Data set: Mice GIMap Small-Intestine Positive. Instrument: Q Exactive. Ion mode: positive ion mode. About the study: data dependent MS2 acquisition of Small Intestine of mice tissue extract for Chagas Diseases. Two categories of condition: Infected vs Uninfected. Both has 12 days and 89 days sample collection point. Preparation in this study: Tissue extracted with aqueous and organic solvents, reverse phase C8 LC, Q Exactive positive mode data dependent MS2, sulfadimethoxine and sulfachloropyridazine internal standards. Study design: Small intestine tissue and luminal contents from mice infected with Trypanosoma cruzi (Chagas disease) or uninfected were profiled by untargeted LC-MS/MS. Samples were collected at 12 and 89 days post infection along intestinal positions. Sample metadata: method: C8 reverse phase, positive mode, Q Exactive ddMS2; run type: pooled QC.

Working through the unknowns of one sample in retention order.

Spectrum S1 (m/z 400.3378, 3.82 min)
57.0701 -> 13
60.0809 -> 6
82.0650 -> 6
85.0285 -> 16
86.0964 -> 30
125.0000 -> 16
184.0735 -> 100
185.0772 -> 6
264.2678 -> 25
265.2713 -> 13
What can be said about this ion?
Fragments with one fitting formula: 86.0964 C5H12N+, 85.0285 C4H5O2+, 82.0650 C5H8N+, 60.0809 C3H10N+, 57.0701 C4H9+. Commonly read as 85.0285 (the acylcarnitine marker), though other structures fit.

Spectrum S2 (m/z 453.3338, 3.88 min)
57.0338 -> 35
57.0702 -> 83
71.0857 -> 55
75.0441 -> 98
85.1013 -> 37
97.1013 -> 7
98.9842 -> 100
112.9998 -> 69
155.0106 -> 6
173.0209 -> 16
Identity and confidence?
A weak lead: LPA O-20:0, C23H49O6P, [M+H]+.
Fragment ions: 173.0209 C3H10O6P+ | 155.0106 C3H8O5P+ | 112.9998 CH6O4P+ | 98.9842 H4O4P+ | 97.1013 C7H13+ | 85.1013 C6H13+ | 75.0441 C3H7O2+ | 71.0857 C5H11+ | 57.0702 C4H9+ | 57.0338 C3H5O+

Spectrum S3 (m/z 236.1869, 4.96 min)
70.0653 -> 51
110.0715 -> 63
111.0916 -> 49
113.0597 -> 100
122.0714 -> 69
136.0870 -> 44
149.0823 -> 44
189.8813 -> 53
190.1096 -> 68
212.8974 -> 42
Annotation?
Best ion formula, uncertain: C12H22N5+. Another ion of the same compound would help confirm this.
Fragment ions: 149.0823 C7H9N4+ loss of C5H13N | 136.0870 C7H10N3+ loss of C5H12N2 | 122.0714 C6H8N3+ loss of C6H14N2 | 111.0916 C6H11N2+ loss of C6H11N3 | 110.0715 C5H8N3+ loss of C7H14N2 | 70.0653 C4H8N+ loss of C8H14N4

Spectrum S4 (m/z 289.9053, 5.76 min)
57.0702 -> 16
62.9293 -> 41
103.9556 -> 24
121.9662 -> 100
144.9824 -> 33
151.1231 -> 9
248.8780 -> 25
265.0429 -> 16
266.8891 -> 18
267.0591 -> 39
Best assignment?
Reads as inorganic or metal-containing ion.

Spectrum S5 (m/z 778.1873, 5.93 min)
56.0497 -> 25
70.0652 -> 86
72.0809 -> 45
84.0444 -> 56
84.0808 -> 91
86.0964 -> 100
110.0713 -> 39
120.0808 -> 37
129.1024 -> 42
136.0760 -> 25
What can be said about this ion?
Fragments with one fitting formula: 136.0760 C8H10NO+, 129.1024 C6H13N2O+, 120.0808 C8H10N+, 110.0713 C5H8N3+, 86.0964 C5H12N+, 84.0808 C5H10N+, 84.0444 C4H6NO+, 72.0809 C4H10N+, 70.0652 C4H8N+, 56.0497 C3H6N+. Commonly read as 136.0760 (tyrosine immonium), 120.0808 (phenylalanine immonium), 110.0713 (histidine immonium), though other structures fit.

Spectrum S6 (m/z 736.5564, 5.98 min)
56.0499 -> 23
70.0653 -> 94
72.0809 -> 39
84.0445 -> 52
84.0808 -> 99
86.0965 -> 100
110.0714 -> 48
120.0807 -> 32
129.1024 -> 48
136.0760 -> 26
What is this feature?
Fragments with one fitting formula: 136.0760 C8H10NO+, 129.1024 C6H13N2O+, 120.0807 C8H10N+, 110.0714 C5H8N3+, 86.0965 C5H12N+, 84.0808 C5H10N+, 84.0445 C4H6NO+, 72.0809 C4H10N+, 70.0653 C4H8N+, 56.0499 C3H6N+. Commonly read as 136.0760 (tyrosine immonium), 120.0807 (phenylalanine immonium), 110.0714 (histidine immonium), though other structures fit.

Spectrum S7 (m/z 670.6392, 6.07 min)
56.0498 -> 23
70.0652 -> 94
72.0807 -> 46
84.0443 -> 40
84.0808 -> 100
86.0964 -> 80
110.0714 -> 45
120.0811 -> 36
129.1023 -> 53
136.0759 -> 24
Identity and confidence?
Fragments with one fitting formula: 136.0759 C8H10NO+, 129.1023 C6H13N2O+, 120.0811 C8H10N+, 110.0714 C5H8N3+, 86.0964 C5H12N+, 84.0808 C5H10N+, 84.0443 C4H6NO+, 72.0807 C4H10N+, 70.0652 C4H8N+, 56.0498 C3H6N+. Commonly read as 136.0759 (tyrosine immonium), 120.0811 (phenylalanine immonium), 110.0714 (histidine immonium), though other structures fit.

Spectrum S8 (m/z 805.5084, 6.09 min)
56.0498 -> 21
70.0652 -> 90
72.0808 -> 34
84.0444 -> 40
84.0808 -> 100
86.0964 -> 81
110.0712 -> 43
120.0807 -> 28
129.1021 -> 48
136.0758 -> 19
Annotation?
Fragments with one fitting formula: 136.0758 C8H10NO+, 129.1021 C6H13N2O+, 120.0807 C8H10N+, 110.0712 C5H8N3+, 86.0964 C5H12N+, 84.0808 C5H10N+, 84.0444 C4H6NO+, 72.0808 C4H10N+, 70.0652 C4H8N+, 56.0498 C3H6N+. Commonly read as 136.0758 (tyrosine immonium), 120.0807 (phenylalanine immonium), 110.0712 (histidine immonium), though other structures fit.

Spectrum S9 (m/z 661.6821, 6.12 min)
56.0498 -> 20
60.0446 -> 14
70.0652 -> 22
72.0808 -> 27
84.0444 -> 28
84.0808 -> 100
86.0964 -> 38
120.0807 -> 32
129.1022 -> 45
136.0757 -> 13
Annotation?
Fragments with one fitting formula: 136.0757 C8H10NO+, 129.1022 C6H13N2O+, 120.0807 C8H10N+, 86.0964 C5H12N+, 84.0808 C5H10N+, 84.0444 C4H6NO+, 72.0808 C4H10N+, 70.0652 C4H8N+, 60.0446 C2H6NO+, 56.0498 C3H6N+. Commonly read as 120.0807 (phenylalanine immonium), 86.0964 (leucine or isoleucine immonium), 84.0808 (lysine or pipecolate immonium), though other structures fit.

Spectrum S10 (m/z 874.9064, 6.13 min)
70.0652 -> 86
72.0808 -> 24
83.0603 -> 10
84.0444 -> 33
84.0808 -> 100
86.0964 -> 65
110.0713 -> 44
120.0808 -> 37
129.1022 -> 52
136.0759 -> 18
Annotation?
Fragments with one fitting formula: 136.0759 C8H10NO+, 129.1022 C6H13N2O+, 120.0808 C8H10N+, 110.0713 C5H8N3+, 86.0964 C5H12N+, 84.0808 C5H10N+, 84.0444 C4H6NO+, 83.0603 C4H7N2+, 72.0808 C4H10N+, 70.0652 C4H8N+. Commonly read as 136.0759 (tyrosine immonium), 120.0808 (phenylalanine immonium), 110.0713 (histidine immonium), though other structures fit.

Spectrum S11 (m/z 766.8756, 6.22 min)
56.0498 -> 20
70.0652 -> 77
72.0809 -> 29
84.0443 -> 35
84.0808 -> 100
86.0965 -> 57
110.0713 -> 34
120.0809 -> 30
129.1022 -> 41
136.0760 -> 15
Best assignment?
Fragments with one fitting formula: 136.0760 C8H10NO+, 129.1022 C6H13N2O+, 120.0809 C8H10N+, 110.0713 C5H8N3+, 86.0965 C5H12N+, 84.0808 C5H10N+, 84.0443 C4H6NO+, 72.0809 C4H10N+, 70.0652 C4H8N+, 56.0498 C3H6N+. Commonly read as 120.0809 (phenylalanine immonium), 110.0713 (histidine immonium), 86.0965 (leucine or isoleucine immonium), though other structures fit.

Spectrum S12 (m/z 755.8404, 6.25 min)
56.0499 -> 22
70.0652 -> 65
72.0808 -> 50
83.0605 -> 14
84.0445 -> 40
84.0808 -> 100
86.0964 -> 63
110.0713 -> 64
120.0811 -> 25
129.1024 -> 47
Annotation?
Fragments with one fitting formula: 129.1024 C6H13N2O+, 120.0811 C8H10N+, 110.0713 C5H8N3+, 86.0964 C5H12N+, 84.0808 C5H10N+, 84.0445 C4H6NO+, 83.0605 C4H7N2+, 72.0808 C4H10N+, 70.0652 C4H8N+, 56.0499 C3H6N+. Commonly read as 120.0811 (phenylalanine immonium), 110.0713 (histidine immonium), 86.0964 (leucine or isoleucine immonium), though other structures fit.

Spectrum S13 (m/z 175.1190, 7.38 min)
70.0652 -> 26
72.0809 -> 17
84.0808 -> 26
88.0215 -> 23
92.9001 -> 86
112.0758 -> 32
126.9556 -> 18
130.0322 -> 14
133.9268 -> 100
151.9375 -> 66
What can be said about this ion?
Best ion formula, uncertain: C6H15N4O2+. This spectrum alone may not be enough to confirm it. Some main peaks are unassigned, so the spectrum may be mixed.
